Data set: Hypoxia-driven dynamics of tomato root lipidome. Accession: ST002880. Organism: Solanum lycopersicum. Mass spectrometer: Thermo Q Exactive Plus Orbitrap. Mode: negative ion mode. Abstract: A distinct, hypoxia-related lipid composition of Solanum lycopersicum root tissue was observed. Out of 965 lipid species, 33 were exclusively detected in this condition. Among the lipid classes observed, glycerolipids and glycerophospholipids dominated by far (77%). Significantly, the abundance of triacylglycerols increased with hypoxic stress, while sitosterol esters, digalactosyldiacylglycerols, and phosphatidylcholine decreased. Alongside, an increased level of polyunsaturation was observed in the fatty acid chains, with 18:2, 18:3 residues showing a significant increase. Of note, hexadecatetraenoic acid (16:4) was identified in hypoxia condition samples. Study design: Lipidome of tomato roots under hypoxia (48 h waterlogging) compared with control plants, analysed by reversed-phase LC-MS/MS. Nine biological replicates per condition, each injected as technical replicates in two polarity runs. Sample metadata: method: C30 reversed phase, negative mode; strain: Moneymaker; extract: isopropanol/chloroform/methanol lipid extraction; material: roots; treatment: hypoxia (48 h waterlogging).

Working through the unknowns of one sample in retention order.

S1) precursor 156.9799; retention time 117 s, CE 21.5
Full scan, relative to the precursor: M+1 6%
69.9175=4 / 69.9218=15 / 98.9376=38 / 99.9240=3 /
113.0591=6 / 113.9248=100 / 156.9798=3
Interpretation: Reads as inorganic or metal-containing ion. (p = 0.80)

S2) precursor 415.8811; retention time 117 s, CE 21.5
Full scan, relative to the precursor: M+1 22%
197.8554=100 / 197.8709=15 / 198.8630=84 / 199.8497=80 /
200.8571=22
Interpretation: Reads as inorganic or metal-containing ion. (p = 0.80)

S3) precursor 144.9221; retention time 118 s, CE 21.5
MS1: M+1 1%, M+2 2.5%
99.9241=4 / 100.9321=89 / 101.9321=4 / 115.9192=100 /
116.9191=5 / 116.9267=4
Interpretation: Reads as inorganic or metal-containing ion. (p = 0.80)

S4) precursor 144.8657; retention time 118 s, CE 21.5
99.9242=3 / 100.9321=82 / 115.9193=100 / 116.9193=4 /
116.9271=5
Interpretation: Reads as inorganic or metal-containing ion. (p = 0.80) The spectrum may be mixed.

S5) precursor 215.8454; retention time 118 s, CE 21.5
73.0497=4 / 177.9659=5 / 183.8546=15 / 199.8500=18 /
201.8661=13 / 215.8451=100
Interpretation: Reads as inorganic or metal-containing ion. (p = 0.80)

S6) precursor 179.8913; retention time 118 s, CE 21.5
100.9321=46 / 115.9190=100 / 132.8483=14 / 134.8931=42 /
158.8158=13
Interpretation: Reads as inorganic or metal-containing ion. (p = 0.80)

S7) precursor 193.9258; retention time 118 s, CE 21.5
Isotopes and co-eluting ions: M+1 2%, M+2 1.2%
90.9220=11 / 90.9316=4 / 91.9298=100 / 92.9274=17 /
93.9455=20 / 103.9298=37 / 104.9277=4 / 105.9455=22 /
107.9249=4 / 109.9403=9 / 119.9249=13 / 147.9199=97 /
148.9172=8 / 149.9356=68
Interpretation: Reads as inorganic or metal-containing ion. (p = 0.80)

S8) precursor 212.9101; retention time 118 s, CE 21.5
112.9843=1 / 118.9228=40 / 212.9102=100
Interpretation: Reads as inorganic or metal-containing ion. (p = 0.80)

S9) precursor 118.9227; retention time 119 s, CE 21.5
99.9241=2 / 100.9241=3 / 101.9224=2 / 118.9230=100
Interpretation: Reads as inorganic or metal-containing ion. (p = 0.80)

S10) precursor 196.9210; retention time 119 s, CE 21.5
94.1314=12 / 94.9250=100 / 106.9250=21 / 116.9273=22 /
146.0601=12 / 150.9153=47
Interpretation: Reads as inorganic or metal-containing ion. A better scan would help confirm this. (p = 0.78)

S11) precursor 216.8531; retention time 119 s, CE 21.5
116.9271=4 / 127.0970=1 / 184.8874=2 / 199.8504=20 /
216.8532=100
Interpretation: Reads as inorganic or metal-containing ion. A better scan would help confirm this. (p = 0.78)

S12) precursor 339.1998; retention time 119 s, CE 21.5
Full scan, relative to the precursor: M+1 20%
219.1748=15 = C15H23O- / 248.8251=5 / 293.2102=6 / 339.1990=100 = C19H31O3S- (precursor)
Interpretation: C19H31O3S-; most likely C19H32O3S as [M-H]-. No structure assigned. A better scan would help confirm this. (p = 0.91)

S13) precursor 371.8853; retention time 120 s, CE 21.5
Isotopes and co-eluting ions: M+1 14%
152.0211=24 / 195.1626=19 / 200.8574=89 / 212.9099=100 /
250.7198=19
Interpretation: Reads as inorganic or metal-containing ion. (p = 0.65)

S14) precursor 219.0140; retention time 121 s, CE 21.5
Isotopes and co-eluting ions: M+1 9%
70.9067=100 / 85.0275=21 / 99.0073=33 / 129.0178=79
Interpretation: Ion formula probably C7H7O8-. A better scan would help confirm this.

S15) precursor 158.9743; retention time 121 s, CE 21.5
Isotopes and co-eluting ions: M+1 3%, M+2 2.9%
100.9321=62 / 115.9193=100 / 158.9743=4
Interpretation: Reads as inorganic or metal-containing ion. (p = 0.80)

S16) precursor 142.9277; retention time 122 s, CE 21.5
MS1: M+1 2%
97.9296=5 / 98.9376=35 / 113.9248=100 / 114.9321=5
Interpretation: Reads as inorganic or metal-containing ion. A better scan would help confirm this. (p = 0.78)
